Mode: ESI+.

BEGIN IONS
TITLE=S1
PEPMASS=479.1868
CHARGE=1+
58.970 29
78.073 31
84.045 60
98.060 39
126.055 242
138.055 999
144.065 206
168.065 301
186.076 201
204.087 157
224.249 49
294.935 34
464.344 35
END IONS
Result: Peaks explained: 168.065 C8H10NO3+, 144.065 C6H10NO3+, 138.055 C7H8NO2+, 126.055 C6H8NO2+. Likely (NAG)(NAM)-None, CC(=O)NC1C(OC2C(CO)OC(O)C(NC(C)=O)C2OC(C)C(=O)O)OC(CO)C(O)C1O or a close isomer (C19H32N2O13, [M+H-H2O]+). Likely class: Organooxygen compounds. Eluted at 1.6 min.
Possible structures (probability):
(NAG)(NAM)-None, CC(=O)NC1C(OC2C(CO)OC(O)C(NC(C)=O)C2OC(C)C(=O)O)OC(CO)C(O)C1O as [M+H-H2O]+, p=48%
(NAG)(anNAM)-None, CC(=O)NC1C(OC2C3COC(O3)C(NC(C)=O)C2OC(C)C(=O)O)OC(CO)C(O)C1O as [M+H]+, p=7%
beta-MurNAc-(1->4)-GlcpNAc, CC(=O)NC1C(O)OC(CO)C(OC2OC(CO)C(O)C(OC(C)C(=O)O)C2NC(C)=O)C1O as [M+H-H2O]+, p=7%
CC(=O)NC1C(OC(=O)C(C)OC2C(O)C(CO)OC(O)C2NC(C)=O)OC(CO)C(O)C1O as [M+H-H2O]+, p=3%
not listed, p=35%

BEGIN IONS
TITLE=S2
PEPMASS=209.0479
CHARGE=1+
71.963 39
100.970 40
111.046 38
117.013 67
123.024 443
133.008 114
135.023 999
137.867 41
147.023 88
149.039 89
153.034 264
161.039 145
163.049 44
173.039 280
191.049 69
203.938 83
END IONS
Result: Likely calcium adduct ion: CaC9H13O3+. Eluted at 1.6 min.

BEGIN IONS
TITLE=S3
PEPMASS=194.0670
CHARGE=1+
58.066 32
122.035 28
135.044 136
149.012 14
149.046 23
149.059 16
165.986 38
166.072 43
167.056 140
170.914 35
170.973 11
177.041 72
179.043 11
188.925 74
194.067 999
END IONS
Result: Precursor loses NH3 to 177.041, HCN to 167.056, CO to 166.072, CH3NO to 149.046. Fragments: 177.041 C7H5N4O2+, 167.056 C6H7N4O2+, 166.072 C6H8N5O+, 149.046 C6H5N4O+, 122.035 C5H4N3O+. Tentatively 6-(hydroxymethyl)-2-imino-1H-pteridin-4-ol, N=c1nc(O)c2nc(CO)cnc2[nH]1 (C7H7N5O2, [M+H]+). Eluted at 1.6 min.

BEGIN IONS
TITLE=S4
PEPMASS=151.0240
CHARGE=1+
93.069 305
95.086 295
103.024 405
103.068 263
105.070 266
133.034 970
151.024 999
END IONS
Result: Reads as inorganic or metal-containing ion. A better scan would help confirm this. Eluted at 1.6 min.

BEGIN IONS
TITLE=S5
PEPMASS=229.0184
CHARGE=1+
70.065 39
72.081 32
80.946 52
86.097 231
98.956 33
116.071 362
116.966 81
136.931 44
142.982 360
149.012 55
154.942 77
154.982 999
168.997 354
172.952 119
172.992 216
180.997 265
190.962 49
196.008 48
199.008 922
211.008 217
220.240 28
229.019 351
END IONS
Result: Precursor loses H2O to 211.008, CH2O to 199.008, C2H4O2 to 168.997. Eluted at 1.6 min.

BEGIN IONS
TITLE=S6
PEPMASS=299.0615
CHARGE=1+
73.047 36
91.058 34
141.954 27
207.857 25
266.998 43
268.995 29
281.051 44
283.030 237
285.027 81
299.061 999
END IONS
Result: Reads as metal adduct ion. Eluted at 1.7 min.

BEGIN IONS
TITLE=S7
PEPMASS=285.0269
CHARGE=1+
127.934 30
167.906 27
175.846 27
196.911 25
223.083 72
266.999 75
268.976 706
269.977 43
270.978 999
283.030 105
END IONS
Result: Reads as inorganic or metal-containing ion. Eluted at 1.7 min.

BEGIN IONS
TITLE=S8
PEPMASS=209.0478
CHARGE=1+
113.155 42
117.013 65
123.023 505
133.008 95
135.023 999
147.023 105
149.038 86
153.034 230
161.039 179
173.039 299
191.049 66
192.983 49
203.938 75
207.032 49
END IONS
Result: Likely calcium adduct ion: CaC9H13O3+. Eluted at 1.7 min.

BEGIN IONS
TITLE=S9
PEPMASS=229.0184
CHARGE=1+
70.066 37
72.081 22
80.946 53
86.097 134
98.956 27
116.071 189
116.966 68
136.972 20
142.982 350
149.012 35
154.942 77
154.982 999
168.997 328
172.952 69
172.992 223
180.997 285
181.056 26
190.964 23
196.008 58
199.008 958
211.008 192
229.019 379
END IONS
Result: Precursor loses H2O to 211.008, CH2O to 199.008, C2H4O2 to 168.997. Eluted at 1.7 min.

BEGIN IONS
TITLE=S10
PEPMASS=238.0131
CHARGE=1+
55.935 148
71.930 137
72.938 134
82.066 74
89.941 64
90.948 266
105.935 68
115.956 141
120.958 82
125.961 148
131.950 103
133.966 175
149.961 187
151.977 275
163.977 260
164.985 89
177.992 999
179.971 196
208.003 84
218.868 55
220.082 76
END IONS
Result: Reads as inorganic or metal-containing ion. Eluted at 1.7 min.

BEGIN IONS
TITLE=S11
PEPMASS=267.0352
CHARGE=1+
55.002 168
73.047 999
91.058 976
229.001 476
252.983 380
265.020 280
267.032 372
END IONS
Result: Reads as siloxane background ion. A better scan would help confirm this. Eluted at 1.7 min.

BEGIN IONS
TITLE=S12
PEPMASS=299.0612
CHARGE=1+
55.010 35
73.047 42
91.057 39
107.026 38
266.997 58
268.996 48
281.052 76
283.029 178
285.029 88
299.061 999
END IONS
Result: Reads as metal adduct ion. Eluted at 1.8 min.

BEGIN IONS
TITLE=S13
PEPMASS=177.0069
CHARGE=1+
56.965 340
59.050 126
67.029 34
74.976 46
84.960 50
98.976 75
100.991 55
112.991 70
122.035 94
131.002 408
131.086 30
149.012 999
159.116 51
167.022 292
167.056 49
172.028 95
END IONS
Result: Likely calcium adduct ion: CaC4H9O5+. Eluted at 1.8 min.

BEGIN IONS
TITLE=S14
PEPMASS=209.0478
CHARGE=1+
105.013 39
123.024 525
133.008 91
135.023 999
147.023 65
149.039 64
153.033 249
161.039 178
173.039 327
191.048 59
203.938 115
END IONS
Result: Likely calcium adduct ion: CaC9H13O3+. Eluted at 1.8 min.

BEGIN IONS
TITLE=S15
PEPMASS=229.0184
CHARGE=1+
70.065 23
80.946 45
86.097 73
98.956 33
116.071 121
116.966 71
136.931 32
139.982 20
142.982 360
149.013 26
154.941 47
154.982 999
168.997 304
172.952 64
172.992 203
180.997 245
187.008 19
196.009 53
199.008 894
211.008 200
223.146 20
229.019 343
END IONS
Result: Precursor loses H2O to 211.008, CH2O to 199.008, C2H4O2 to 168.997. Eluted at 1.8 min.

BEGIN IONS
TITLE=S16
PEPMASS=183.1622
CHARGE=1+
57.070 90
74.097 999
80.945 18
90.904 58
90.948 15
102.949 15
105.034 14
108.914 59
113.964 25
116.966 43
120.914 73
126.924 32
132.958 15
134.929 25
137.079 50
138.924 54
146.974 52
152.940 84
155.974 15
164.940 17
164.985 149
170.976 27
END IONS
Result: Low-mass fragments fit 74.097 C4H12N+. Eluted at 1.8 min.

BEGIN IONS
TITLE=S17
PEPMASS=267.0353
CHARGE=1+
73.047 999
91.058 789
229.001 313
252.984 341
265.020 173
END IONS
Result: Reads as siloxane background ion. A better scan would help confirm this. Eluted at 1.8 min.

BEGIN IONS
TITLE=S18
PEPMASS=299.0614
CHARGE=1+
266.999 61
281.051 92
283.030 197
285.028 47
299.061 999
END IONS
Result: Reads as metal adduct ion. Eluted at 1.9 min.

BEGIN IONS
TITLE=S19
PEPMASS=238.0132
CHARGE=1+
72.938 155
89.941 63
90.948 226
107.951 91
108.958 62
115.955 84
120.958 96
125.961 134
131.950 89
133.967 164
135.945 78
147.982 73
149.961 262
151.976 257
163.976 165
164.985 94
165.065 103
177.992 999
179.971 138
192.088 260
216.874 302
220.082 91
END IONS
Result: Reads as inorganic or metal-containing ion. Eluted at 1.9 min.

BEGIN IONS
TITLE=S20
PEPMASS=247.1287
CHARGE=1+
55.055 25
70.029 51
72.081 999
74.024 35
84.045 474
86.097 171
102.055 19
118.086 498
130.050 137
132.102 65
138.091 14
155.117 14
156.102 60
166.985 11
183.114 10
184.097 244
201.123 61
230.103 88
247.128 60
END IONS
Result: Precursor loses C5H7NO3 to 118.086. Main product ions: 184.097 C9H14NO3+, 130.050 C5H8NO3+, 118.086 C5H12NO2+, 86.097 C5H12N+, 84.045 C4H6NO+, 72.081 C4H10N+. [M+H]+ of C10H18N2O5, probably gamma-glutamylvaline, CC(C)C(NC(=O)CCC(N)C(=O)O)C(=O)O. Likely class: Carboxylic acids and derivatives. Eluted at 1.9 min.
Possible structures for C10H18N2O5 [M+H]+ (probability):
gamma-glutamylvaline, CC(C)C(NC(=O)CCC(N)C(=O)O)C(=O)O, p=70%
2-amino-5-[[(1S)-1-carboxybutyl]amino]-5-oxopentanoic acid, CCCC(NC(=O)CCC(N)C(=O)O)C(=O)O, p=4%
not listed, p=26%

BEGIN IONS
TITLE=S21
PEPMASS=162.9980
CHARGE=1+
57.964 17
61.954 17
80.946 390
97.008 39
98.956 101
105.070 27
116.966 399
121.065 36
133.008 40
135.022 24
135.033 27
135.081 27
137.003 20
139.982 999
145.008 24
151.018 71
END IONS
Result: Reads as inorganic or metal-containing ion. Eluted at 1.9 min.

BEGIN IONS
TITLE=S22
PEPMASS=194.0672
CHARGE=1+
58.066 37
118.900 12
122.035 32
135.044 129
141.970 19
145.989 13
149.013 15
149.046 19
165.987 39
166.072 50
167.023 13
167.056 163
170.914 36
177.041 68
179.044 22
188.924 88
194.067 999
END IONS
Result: Precursor loses NH3 to 177.041, HCN to 167.056, CO to 166.072, CH3NO to 149.046. Fragment formulas: 177.041 C7H5N4O2+, 167.056 C6H7N4O2+, 166.072 C6H8N5O+, 122.035 C5H4N3O+. Tentatively 6-(hydroxymethyl)-2-imino-1H-pteridin-4-ol, N=c1nc(O)c2nc(CO)cnc2[nH]1 (C7H7N5O2, [M+H]+). Eluted at 1.9 min.

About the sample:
Species: Synechococcus elongatus
Mass spectrometer: Q Exactive HF
Preparation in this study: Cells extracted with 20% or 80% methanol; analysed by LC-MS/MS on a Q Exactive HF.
Study design: Untargeted metabolomics of methanol extracts from Synechococcus elongatus and Escherichia coli, comparing wild type with a cutA deletion mutant. Extractions used 20% and 80% methanol, with medium controls, blanks and a pooled QC.
Extract: 80% methanol
Genotype: cutA knockout
Strain: PCC 7942
Project: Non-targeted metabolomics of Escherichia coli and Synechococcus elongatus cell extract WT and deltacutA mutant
